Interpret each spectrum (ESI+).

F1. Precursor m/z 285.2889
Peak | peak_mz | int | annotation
1 | 240.232 | 49 | C15H30NO+
2 | 241.234 | 6 | 
3 | 285.289 | 100 | C17H37N2O+ (precursor)
[M+H]+ of C17H36N2O; probably N-[3-(Dimethylamino)propyl]dodecanamide, CCCCCCCCCCCC(=O)NCCCN(C)C or a near isomer. Class: Fatty Acyls. Retention 295 s.
Structure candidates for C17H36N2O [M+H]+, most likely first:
  N-[3-(Dimethylamino)propyl]dodecanamide, CCCCCCCCCCCC(=O)NCCCN(C)C 90%
  not listed 10%

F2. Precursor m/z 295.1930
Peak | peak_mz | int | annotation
1 | 83.086 | 18 | C6H11+
2 | 85.064 | 11 | C5H9O+
3 | 85.101 | 43 | C6H13+
4 | 97.100 | 28 | C7H13+
5 | 111.115 | 41 | 
6 | 113.132 | 15 | C8H17+
7 | 121.103 | 12 | 
8 | 125.132 | 42 | C9H17+
9 | 135.080 | 15 | C9H11O+
10 | 139.147 | 23 | C10H19+
11 | 140.152 | 14 | 
12 | 151.049 | 12 | 
13 | 153.163 | 17 | C11H21+
14 | 161.131 | 11 | C12H17+
15 | 163.116 | 10 | C8H19OS+
16 | 165.061 | 36 | 
17 | 177.162 | 100 | C13H21+
18 | 178.166 | 12 | 
19 | 179.069 | 15 | 
20 | 193.087 | 22 | 
21 | 207.106 | 21 | C9H19O3S+
22 | 209.153 | 17 | C13H21O2+
23 | 221.123 | 11 | 
24 | 222.127 | 11 | 
25 | 259.201 | 16 | 
26 | 276.206 | 12 | 
27 | 277.214 | 41 | 
28 | 278.220 | 12 | 
Ion formula probably C14H31O4S+. Retention 283 s.
Structure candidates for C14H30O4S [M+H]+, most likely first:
  sodium-tetradecyl-sulfate, CCCCC(CC)CCC(CC(C)C)OS(=O)(=O)O 20%
  8-hydroxytetradecane-3-sulfonic acid, CCCCCCC(O)CCCCC(CC)S(=O)(=O)O 6%
  8-hydroxytetradecane-6-sulfonic acid, CCCCCCC(O)CC(CCCCC)S(=O)(=O)O 5%
  8-hydroxytetradecane-4-sulfonic acid, CCCCCCC(O)CCCC(CCC)S(=O)(=O)O 4%
  10-hydroxytetradecane-5-sulfonic acid, CCCCC(O)CCCCC(CCCC)S(=O)(=O)O 4%
  not listed 61%

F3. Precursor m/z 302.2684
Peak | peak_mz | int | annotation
1 | 96.056 | 8 | 
2 | 111.081 | 6 | C7H11O+
3 | 113.092 | 7 | 
4 | 122.068 | 11 | 
5 | 123.115 | 6 | 
6 | 129.057 | 11 | 
7 | 137.066 | 12 | 
8 | 162.144 | 11 | 
9 | 163.106 | 6 | 
10 | 183.179 | 8 | 
11 | 184.173 | 8 | 
12 | 189.159 | 8 | 
13 | 209.134 | 9 | 
14 | 211.161 | 8 | 
15 | 223.215 | 10 | 
16 | 236.228 | 6 | 
17 | 237.179 | 5 | 
18 | 249.223 | 6 | 
19 | 264.226 | 9 | 
20 | 266.247 | 100 | C17H32NO+
21 | 267.227 | 14 | 
22 | 268.255 | 11 | 
23 | 283.208 | 7 | 
24 | 284.258 | 35 | C17H34NO2+
25 | 285.195 | 26 | 
26 | 285.261 | 7 | 
27 | 286.187 | 8 | 
28 | 302.266 | 14 | C17H36NO3+ (precursor)
Ion formula probably C17H36NO3+. Retention 287 s.

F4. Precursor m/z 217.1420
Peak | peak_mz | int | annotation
1 | 111.084 | 19 | 
2 | 115.111 | 7 | C7H15O+
3 | 125.063 | 12 | 
4 | 125.096 | 9 | C8H13O+
5 | 143.108 | 11 | 
6 | 153.098 | 11 | 
7 | 169.953 | 12 | 
8 | 171.102 | 11 | C9H15O3+
9 | 173.075 | 9 | 
10 | 185.125 | 9 | 
11 | 203.129 | 100 | C10H19O4+
12 | 217.145 | 35 | C11H21O4+ (precursor)
C11H21O4+; most likely C11H20O4 as [M+H]+. No structure assigned. This scan alone may not settle the call. Retention 291 s.
Structure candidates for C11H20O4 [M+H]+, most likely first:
  Dimethyl azelate, COC(=O)CCCCCCCC(=O)OC 37%
  Undecanedioic acid, O=C(O)CCCCCCCCCC(=O)O 5%
  10-Methoxy-10-oxodecanoic acid, COC(=O)CCCCCCCCC(=O)O 4%
  not listed 54%

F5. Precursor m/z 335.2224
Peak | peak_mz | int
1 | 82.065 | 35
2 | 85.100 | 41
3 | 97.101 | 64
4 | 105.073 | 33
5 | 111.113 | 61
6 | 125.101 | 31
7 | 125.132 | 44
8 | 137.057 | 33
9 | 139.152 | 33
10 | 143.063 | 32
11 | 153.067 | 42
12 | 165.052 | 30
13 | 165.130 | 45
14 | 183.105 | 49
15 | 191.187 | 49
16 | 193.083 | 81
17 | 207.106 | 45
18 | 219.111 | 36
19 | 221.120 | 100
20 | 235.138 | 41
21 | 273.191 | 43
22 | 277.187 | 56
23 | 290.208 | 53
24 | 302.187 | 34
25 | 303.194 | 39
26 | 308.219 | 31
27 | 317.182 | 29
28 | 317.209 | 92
Low-mass fragments fit 125.132 C9H17+, 97.101 C7H13+, 82.065 C5H8N+. No formula scored well. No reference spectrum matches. Retention 286 s.

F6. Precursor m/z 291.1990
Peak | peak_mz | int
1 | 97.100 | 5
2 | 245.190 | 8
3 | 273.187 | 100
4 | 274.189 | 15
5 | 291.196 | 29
Neutral losses: H2O to 273.187. Candidate ion formulas, none certain: C15H31O3S+ (score 0.65, explains 42%). The first would be C15H30O3S as [M+H]+. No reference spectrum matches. Retention 283 s.

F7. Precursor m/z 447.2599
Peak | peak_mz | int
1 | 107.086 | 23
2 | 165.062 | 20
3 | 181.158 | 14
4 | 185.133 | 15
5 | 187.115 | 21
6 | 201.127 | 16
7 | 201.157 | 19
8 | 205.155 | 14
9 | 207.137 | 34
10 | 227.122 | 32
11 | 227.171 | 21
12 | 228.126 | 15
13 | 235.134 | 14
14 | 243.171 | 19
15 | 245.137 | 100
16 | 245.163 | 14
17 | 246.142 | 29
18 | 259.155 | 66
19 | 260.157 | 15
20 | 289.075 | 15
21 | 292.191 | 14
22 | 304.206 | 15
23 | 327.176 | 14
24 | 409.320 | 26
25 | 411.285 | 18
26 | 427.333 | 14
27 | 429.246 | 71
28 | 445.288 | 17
Neutral losses: HCl to 411.285. Low-mass fragments fit 107.086 C8H11+. No formula scored well. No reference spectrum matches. Retention 295 s.

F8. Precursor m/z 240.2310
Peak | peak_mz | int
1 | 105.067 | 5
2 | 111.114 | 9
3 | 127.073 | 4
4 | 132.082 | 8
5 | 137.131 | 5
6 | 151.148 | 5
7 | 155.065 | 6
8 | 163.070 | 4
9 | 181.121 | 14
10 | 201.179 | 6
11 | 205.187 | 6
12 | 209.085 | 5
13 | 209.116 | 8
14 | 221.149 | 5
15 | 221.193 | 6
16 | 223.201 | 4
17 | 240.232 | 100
Ion formula probably C15H30NO+. This scan alone may not settle the call. Retention 296 s.

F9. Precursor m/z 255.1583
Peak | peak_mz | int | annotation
1 | 93.068 | 16 | 
2 | 95.087 | 7 | 
3 | 97.102 | 9 | C7H13+
4 | 98.068 | 6 | 
5 | 107.050 | 6 | C7H7O+
6 | 113.065 | 8 | 
7 | 135.082 | 10 | 
8 | 135.111 | 5 | 
9 | 143.105 | 5 | 
10 | 163.115 | 12 | 
11 | 171.138 | 7 | C10H19O2+
12 | 173.078 | 6 | 
13 | 181.114 | 9 | 
14 | 181.158 | 8 | C12H21O+
15 | 191.186 | 12 | 
16 | 208.146 | 7 | 
17 | 213.178 | 6 | 
18 | 219.153 | 5 | 
19 | 219.212 | 11 | 
20 | 227.129 | 100 | C12H19O4+
21 | 228.132 | 21 | 
22 | 237.077 | 4 | 
23 | 237.187 | 5 | 
24 | 238.224 | 5 | 
25 | 239.144 | 8 | 
26 | 255.158 | 31 | C14H23O4+ (precursor)
Ion formula probably C14H23O4+. This scan alone may not settle the call. Retention 296 s.
Structure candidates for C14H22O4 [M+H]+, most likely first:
  ethyl 2-hydroxy-4-oxo-6-pentylcyclohex-2-ene-1-carboxylate, CCCCCC1CC(=O)C=C(O)C1C(=O)OCC 4%
  CCOC(=O)CC1(C)CCC2C1C(=O)OC2(C)C 3%
  CCCC12CCC(O1)C(C)(C(=O)OCC)C(=O)C2 3%
  not listed 90%

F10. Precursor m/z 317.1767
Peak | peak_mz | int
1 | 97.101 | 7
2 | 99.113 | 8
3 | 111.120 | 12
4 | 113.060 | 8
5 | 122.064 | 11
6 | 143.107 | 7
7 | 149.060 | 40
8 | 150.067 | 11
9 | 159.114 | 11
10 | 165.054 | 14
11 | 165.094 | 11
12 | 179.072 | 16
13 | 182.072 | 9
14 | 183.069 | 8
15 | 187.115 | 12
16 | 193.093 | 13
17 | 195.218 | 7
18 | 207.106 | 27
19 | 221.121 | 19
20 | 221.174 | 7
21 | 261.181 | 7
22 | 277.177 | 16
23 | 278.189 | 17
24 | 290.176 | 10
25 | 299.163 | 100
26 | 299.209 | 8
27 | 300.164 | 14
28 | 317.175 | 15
Ion formula probably C19H25O4+. This scan alone may not settle the call. Retention 276 s.

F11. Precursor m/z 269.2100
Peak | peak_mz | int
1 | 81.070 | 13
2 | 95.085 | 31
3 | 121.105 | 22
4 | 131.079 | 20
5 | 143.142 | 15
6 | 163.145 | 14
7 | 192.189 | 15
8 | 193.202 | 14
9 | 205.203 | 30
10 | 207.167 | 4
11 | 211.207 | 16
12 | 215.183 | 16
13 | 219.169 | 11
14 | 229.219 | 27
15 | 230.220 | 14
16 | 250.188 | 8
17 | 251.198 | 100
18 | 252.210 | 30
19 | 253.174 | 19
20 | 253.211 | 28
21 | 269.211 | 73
Ion formula probably C16H29O3+. Retention 276 s.

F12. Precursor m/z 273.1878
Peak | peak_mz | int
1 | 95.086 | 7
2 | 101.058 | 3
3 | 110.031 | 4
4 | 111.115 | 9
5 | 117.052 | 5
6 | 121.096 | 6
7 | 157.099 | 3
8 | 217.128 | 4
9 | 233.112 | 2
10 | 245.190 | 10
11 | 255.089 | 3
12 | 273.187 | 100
Low-mass fragments fit 121.096 C4H13N2O2+, 95.086 C7H11+. No formula scored well. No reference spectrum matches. Retention 286 s.

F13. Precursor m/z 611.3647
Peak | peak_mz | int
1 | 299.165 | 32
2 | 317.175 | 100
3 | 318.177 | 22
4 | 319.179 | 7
Ion formula probably C28H60NaO8S2+. Retention 285 s.

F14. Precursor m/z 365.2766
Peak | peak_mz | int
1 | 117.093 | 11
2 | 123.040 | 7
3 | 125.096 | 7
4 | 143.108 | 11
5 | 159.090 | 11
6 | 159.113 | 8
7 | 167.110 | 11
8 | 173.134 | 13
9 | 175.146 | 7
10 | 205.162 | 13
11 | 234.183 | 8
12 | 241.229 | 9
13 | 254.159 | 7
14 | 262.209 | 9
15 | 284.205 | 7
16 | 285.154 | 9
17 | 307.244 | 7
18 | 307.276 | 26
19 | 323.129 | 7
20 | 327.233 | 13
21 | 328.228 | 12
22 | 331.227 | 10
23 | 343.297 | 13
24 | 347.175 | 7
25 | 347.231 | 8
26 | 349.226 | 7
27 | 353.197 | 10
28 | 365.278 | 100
The ion is C19H38N2NaO3+. This scan alone may not settle the call. Retention 282 s.

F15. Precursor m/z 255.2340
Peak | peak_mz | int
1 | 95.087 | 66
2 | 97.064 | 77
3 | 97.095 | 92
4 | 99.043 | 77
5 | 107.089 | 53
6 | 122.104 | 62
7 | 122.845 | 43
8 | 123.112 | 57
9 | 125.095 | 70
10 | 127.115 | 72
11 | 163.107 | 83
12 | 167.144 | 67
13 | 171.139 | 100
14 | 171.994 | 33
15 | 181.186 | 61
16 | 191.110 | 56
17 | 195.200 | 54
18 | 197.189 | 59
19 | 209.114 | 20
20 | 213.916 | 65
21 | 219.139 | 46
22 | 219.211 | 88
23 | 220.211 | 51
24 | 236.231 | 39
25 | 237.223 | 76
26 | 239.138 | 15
Neutral losses: H2O to 237.223. Low-mass fragments fit 171.139 C10H19O2+, 167.144 C11H19O+. No formula scored well. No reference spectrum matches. Retention 293 s.

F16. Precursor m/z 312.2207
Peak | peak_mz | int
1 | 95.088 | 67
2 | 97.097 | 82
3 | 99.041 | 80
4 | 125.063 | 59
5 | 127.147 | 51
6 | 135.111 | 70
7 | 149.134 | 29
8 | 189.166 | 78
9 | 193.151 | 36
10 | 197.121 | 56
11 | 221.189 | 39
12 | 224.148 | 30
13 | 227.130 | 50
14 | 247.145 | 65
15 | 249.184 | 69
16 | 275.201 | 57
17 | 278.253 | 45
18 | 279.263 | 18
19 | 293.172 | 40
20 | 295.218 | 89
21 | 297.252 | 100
Low-mass fragments fit 135.111 C5H15N2O2+, 127.147 C9H19+. No formula scored well. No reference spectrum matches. Retention 285 s.

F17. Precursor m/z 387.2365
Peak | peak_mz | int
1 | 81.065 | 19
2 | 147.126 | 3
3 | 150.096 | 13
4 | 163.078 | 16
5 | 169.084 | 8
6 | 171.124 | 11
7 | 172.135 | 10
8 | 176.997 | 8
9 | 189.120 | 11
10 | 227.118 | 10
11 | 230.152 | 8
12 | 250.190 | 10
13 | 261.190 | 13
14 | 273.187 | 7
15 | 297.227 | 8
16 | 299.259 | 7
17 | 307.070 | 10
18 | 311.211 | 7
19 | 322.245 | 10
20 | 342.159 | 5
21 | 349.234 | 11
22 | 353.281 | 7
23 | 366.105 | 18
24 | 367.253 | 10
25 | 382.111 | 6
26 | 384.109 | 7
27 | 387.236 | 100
Ion formula probably C18H36NaO7+. This ion alone may not settle the call. Retention 294 s.

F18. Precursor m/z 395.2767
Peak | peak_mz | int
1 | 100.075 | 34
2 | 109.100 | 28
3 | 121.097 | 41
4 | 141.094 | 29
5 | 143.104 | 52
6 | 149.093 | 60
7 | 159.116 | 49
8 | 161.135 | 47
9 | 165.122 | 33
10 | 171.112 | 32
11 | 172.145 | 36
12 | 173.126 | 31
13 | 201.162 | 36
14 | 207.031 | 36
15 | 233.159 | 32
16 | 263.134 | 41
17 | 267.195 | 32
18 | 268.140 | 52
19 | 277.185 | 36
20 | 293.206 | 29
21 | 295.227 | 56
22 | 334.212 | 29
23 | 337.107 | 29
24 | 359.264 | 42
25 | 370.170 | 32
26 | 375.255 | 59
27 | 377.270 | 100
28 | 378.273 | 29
Low-mass fragments fit 165.122 C6H17N2O3+, 159.116 C12H15+. No formula scored well. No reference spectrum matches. Retention 276 s.

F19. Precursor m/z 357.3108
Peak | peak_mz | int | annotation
1 | 254.248 | 100 | C16H32NO+
2 | 255.253 | 17 | 
3 | 256.253 | 4 | 
4 | 321.204 | 4 | 
Ion formula probably C20H41N2O3+. Retention 294 s.

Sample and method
Source: Homo sapiens
Acquired on: maXis
Preparation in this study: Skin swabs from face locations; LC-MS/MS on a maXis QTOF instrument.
Time: day 1, 24 hours after first use
Material: facial skin swab
Treatment: Colgate facial cleanser
Data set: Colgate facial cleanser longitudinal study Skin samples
